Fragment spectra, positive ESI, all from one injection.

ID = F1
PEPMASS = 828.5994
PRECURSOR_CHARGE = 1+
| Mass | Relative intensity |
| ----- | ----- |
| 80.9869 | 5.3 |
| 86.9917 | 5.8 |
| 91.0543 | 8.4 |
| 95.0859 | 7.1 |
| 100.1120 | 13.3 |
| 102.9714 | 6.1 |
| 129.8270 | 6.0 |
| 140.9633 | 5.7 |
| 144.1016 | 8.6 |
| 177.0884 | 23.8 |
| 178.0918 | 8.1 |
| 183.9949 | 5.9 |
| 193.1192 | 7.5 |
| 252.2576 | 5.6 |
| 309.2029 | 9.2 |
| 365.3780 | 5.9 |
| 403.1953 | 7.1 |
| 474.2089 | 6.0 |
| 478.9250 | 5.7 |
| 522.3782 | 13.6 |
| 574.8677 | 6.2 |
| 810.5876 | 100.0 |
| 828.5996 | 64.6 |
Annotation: Mass differences fit H2O to 810.5876. Low-mass fragments fit 100.1120 C6H14N+, 95.0859 C7H11+, 91.0543 C7H7+. Retention 488 s.

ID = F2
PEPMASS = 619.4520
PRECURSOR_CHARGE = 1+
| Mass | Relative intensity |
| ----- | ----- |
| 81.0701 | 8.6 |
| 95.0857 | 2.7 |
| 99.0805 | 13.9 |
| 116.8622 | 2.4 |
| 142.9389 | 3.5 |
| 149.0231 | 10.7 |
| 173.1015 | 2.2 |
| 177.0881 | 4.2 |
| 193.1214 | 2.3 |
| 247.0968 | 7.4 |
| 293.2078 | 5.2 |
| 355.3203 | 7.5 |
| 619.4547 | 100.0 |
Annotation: Low-mass fragments fit 99.0805 C6H11O+, 95.0857 C7H11+, 81.0701 C6H9+. Candidate ion formulas, none certain: C35H64NaO7+ (score 0.09, explains 82%). Retention 512 s.

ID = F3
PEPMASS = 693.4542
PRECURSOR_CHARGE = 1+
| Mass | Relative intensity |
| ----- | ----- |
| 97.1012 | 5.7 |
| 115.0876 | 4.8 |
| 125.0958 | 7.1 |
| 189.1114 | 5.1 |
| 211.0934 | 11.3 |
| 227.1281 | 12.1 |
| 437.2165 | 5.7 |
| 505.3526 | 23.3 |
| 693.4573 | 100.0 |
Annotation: Ion formula probably C37H66NaO10+. Retention 527 s.
Assigned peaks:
- 97.1012: C7H13+
- 125.0958: C8H13O+
- 189.1114: C9H17O4+
- 211.0934: C9H16NaO4+
- 227.1281: C12H19O4+
- 437.2165: C21H34NaO8+
- 693.4573: C37H66NaO10+ (precursor)

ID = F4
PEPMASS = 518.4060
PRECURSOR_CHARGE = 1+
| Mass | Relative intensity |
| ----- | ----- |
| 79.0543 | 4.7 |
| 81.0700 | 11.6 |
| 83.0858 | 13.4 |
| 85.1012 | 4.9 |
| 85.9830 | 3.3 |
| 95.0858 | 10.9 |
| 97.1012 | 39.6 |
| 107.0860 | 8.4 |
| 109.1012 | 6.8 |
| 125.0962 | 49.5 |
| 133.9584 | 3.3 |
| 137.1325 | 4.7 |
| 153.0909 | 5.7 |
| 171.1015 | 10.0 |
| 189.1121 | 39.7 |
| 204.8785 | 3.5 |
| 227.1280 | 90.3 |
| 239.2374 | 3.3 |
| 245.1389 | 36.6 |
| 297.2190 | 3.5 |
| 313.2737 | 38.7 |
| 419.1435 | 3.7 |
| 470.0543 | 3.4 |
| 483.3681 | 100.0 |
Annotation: Ion formula probably C28H56NO7+. Retention 478 s.
Assigned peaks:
- 79.0543: C6H7+
- 81.0700: C6H9+
- 83.0858: C6H11+
- 85.1012: C6H13+
- 95.0858: C7H11+
- 97.1012: C7H13+
- 107.0860: C8H11+
- 109.1012: C8H13+
- 125.0962: C8H13O+
- 137.1325: C10H17+
- 153.0909: C9H13O2+
- 171.1015: C9H15O3+
- 189.1121: C9H17O4+
- 227.1280: C12H19O4+
- 245.1389: C12H21O5+
- 313.2737: C19H37O3+
- 483.3681: C28H51O6+

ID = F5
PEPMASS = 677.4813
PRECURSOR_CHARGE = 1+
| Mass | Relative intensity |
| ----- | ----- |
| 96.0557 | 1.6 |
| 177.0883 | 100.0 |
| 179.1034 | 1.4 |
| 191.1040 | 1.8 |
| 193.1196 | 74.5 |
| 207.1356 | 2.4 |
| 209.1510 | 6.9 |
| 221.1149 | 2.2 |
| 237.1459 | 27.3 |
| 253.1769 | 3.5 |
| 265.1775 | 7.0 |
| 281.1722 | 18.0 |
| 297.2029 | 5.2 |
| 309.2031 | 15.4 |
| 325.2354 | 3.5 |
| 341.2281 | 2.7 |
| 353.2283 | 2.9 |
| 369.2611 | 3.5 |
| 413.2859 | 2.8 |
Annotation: Candidate ion formulas, none certain: C34H70NaO11+ (score 0.14, explains 98%). Retention 505 s.

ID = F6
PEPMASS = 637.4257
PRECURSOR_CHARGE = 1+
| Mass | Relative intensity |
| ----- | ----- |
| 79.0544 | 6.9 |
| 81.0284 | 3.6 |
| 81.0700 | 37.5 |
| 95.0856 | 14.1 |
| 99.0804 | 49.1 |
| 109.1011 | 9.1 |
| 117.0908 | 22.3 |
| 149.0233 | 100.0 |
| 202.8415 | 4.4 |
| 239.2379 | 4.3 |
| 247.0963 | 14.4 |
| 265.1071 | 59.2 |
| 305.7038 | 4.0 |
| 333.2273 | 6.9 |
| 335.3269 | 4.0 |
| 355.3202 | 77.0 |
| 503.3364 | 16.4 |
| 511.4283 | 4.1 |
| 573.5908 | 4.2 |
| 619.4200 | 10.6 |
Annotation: Low-mass fragments fit 109.1011 C8H13+, 95.0856 C7H11+, 81.0700 C6H9+, 79.0544 C6H7+. Candidate ion formulas, none certain: C34H62NaO9+ (score 0.09, explains 88%). Retention 512 s.

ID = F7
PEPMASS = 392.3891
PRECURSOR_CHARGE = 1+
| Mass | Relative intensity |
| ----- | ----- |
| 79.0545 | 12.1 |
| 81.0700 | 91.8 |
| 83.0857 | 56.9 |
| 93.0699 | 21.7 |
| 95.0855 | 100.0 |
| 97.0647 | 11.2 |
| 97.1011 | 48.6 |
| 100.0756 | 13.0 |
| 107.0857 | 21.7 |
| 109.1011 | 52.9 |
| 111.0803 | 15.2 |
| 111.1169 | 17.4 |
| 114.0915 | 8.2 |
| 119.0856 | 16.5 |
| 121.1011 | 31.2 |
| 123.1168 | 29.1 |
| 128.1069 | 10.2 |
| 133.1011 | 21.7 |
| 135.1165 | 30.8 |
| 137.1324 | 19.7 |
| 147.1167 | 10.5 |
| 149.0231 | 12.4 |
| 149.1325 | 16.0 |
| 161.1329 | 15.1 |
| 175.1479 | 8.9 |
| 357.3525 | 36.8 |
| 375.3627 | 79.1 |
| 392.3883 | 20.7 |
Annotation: A weak lead: FA 26:2 amide, C26H49NO, [M+H]+. Estimated probability 0.77. Retention 488 s.
Assigned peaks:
- 79.0545: C6H7+
- 81.0700: C6H9+
- 83.0857: C6H11+
- 93.0699: C7H9+
- 95.0855: C7H11+
- 97.0647: C6H9O+
- 97.1011: C7H13+
- 100.0756: C5H10NO+
- 107.0857: C8H11+
- 109.1011: C8H13+
- 111.0803: C7H11O+
- 111.1169: C8H15+
- 114.0915: C6H12NO+
- 119.0856: C9H11+
- 121.1011: C9H13+
- 123.1168: C9H15+
- 128.1069: C7H14NO+
- 133.1011: C10H13+
- 135.1165: C10H15+
- 137.1324: C10H17+
- 147.1167: C11H15+
- 149.1325: C11H17+
- 161.1329: C12H17+
- 175.1479: C13H19+
- 357.3525: C26H45+
- 375.3627: C26H47O+
- 392.3883: C26H50NO+ (precursor)

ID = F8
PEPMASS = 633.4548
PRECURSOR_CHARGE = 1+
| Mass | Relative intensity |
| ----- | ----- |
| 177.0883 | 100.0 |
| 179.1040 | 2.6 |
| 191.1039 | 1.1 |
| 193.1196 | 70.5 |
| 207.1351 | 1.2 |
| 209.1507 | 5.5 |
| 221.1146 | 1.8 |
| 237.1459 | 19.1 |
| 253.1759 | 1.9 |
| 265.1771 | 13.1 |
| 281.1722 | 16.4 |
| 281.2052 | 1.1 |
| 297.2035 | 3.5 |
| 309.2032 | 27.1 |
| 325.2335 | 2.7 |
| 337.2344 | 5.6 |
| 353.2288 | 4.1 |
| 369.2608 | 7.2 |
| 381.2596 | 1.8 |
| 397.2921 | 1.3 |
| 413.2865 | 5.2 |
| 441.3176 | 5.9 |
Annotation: Not annotated. Retention 518 s.

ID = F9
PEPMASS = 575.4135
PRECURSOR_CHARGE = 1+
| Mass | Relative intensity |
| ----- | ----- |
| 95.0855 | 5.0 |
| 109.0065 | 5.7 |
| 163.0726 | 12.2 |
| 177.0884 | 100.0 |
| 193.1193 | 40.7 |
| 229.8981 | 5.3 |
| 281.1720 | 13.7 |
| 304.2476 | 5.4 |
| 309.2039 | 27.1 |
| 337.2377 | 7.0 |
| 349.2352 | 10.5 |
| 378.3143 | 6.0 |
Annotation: Not annotated. Retention 516 s.

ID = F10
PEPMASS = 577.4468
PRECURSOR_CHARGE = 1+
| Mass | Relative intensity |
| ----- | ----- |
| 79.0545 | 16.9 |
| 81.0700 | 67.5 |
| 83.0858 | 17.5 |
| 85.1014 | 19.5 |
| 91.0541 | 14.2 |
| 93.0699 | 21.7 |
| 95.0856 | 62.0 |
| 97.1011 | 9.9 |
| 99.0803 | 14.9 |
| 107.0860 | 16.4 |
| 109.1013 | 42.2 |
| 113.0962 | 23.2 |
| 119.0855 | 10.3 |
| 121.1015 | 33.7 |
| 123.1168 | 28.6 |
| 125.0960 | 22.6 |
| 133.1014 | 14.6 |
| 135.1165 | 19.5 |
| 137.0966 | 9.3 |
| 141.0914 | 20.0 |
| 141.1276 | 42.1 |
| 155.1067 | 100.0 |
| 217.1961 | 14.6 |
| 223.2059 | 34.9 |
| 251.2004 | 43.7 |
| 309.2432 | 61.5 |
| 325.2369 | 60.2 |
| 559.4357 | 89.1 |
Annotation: Ion formula probably C35H61O6+. Estimated probability 0.90. Retention 475 s.
Assigned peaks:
- 79.0545: C6H7+
- 81.0700: C6H9+
- 83.0858: C6H11+
- 85.1014: C6H13+
- 91.0541: C7H7+
- 93.0699: C7H9+
- 95.0856: C7H11+
- 97.1011: C7H13+
- 99.0803: C6H11O+
- 107.0860: C8H11+
- 109.1013: C8H13+
- 113.0962: C7H13O+
- 119.0855: C9H11+
- 121.1015: C9H13+
- 123.1168: C9H15+
- 125.0960: C8H13O+
- 133.1014: C10H13+
- 135.1165: C10H15+
- 137.0966: C9H13O+
- 141.0914: C8H13O2+
- 141.1276: C9H17O+
- 155.1067: C9H15O2+
- 217.1961: C16H25+
- 223.2059: C15H27O+
- 251.2004: C16H27O2+
- 309.2432: C19H33O3+
- 325.2369: C19H33O4+
- 559.4357: C35H59O5+

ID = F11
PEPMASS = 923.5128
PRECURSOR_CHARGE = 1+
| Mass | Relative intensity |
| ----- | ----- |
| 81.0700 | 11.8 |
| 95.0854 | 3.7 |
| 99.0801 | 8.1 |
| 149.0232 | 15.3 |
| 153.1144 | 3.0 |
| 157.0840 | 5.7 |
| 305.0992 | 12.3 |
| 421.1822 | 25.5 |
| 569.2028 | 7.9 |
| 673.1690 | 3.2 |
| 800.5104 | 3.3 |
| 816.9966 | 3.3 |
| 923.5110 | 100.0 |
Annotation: Low-mass fragments fit 95.0854 C7H11+, 81.0700 C6H9+. Retention 531 s.

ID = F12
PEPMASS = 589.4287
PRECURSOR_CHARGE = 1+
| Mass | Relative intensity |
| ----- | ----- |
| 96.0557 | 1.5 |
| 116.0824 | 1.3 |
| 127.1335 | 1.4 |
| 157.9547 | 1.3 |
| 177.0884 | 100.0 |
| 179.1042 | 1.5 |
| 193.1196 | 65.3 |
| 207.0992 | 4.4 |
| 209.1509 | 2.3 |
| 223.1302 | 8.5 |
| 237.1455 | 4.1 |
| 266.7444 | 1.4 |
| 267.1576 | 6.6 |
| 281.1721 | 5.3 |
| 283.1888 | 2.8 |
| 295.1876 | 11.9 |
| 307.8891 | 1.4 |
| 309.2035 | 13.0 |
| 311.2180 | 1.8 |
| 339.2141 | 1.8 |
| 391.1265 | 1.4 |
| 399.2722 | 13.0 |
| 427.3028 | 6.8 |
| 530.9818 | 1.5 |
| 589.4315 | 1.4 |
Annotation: No annotation. Retention 485 s.

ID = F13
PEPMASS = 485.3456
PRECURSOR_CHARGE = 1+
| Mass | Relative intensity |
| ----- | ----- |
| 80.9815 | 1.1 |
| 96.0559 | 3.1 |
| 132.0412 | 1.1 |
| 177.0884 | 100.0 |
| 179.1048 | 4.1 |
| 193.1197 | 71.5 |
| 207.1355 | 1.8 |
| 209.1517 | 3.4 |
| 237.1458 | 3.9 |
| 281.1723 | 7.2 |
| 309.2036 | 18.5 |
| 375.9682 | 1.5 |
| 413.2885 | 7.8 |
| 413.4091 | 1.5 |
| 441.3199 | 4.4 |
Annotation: Candidate ion formulas, none certain: C25H50NaO7+ (score 0.36, explains 90%). Retention 457 s.

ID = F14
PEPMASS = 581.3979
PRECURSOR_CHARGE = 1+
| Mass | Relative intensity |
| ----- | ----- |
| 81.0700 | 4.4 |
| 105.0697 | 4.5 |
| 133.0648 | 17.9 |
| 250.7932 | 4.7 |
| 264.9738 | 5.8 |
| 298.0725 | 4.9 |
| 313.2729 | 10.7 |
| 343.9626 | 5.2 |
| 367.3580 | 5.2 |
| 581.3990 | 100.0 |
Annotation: Low-mass fragments fit 105.0697 C8H9+, 81.0700 C6H9+. Retention 531 s.

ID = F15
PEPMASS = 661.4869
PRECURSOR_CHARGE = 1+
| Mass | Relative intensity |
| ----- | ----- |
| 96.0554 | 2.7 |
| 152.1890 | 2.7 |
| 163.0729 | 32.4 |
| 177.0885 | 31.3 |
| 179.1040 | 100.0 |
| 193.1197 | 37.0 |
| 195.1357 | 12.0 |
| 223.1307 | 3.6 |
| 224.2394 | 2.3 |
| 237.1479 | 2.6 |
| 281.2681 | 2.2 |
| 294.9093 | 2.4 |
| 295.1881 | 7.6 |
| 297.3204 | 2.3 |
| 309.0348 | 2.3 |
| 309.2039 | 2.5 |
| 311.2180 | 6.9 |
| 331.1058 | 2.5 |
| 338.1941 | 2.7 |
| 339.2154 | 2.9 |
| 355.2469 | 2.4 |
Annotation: Ion C34H70NaO10+, likely [M+Na]+ of C34H70O10; structure open. Another ion of the same compound would help confirm this. Estimated probability 0.77. Retention 478 s.
Assigned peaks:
- 195.1357: C10H20NaO2+
- 311.2180: C16H32NaO4+

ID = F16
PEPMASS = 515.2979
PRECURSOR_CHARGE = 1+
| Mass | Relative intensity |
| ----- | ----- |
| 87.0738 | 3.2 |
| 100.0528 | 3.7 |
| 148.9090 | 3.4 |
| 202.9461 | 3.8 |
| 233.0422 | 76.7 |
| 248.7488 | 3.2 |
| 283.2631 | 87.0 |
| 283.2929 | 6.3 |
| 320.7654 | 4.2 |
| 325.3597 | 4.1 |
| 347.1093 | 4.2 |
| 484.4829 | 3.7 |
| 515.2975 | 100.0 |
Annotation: Ion formula probably C28H44NaO7+. Estimated probability 0.61. Retention 507 s.
Assigned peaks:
- 233.0422: C10H10NaO5+
- 283.2631: C18H35O2+
- 347.1093: C16H20NaO7+
- 515.2975: C28H44NaO7+ (precursor)

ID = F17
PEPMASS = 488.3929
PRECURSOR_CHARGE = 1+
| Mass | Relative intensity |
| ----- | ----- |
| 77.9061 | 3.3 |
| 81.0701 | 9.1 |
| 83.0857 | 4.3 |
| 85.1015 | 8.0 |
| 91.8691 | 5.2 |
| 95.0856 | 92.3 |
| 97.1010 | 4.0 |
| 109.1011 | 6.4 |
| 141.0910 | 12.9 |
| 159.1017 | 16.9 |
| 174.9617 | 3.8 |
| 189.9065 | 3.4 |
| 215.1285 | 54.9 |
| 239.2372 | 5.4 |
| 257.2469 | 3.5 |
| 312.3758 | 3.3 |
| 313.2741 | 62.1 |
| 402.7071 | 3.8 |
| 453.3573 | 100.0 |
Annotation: Ion formula probably C27H54NO6+. Retention 513 s.
Assigned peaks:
- 81.0701: C6H9+
- 83.0857: C6H11+
- 85.1015: C6H13+
- 95.0856: C7H11+
- 109.1011: C8H13+
- 141.0910: C8H13O2+
- 159.1017: C8H15O3+
- 215.1285: C11H19O4+
- 239.2372: C16H31O+
- 313.2741: C19H37O3+
- 453.3573: C27H49O5+

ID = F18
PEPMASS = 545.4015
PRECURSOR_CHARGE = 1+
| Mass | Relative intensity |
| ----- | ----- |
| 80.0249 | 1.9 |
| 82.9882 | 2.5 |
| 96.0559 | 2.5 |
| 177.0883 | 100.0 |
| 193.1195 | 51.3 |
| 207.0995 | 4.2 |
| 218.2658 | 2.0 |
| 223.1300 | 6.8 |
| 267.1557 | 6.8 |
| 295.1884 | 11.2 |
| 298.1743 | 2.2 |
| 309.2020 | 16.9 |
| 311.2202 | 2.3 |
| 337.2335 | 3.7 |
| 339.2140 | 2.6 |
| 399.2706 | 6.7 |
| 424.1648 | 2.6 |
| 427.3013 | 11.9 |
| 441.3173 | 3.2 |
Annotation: Ion formula probably C26H53N6O6+. Estimated probability 0.54. Retention 493 s.
Assigned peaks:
- 177.0883: C7H9N6+
- 193.1195: C8H13N6+
- 207.0995: C8H11N6O+
- 295.1884: C13H23N6O2+
- 309.2020: C13H29N2O6+
- 399.2706: C18H35N6O4+
- 427.3013: C20H39N6O4+

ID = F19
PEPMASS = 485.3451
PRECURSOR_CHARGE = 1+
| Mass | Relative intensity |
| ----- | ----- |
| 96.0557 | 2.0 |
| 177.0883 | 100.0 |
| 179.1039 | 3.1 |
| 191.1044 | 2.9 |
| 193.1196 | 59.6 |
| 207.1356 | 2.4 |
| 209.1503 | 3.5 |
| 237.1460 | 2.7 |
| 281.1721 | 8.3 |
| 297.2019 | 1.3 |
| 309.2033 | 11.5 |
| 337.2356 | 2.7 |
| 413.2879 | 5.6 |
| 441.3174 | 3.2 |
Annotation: Candidate ion formulas, none certain: C25H50NaO7+ (score 0.46, explains 94%). Retention 525 s.

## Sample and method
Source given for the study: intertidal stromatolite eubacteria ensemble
Mass spectrometer: Q Exactive
Preparation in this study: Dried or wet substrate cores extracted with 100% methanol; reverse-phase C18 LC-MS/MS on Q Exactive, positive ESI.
This injection: core depth: top; extract: methanol (100%); method: C18 reverse phase, positive ESI, Q Exactive; material: stromatolite substrate core
Study: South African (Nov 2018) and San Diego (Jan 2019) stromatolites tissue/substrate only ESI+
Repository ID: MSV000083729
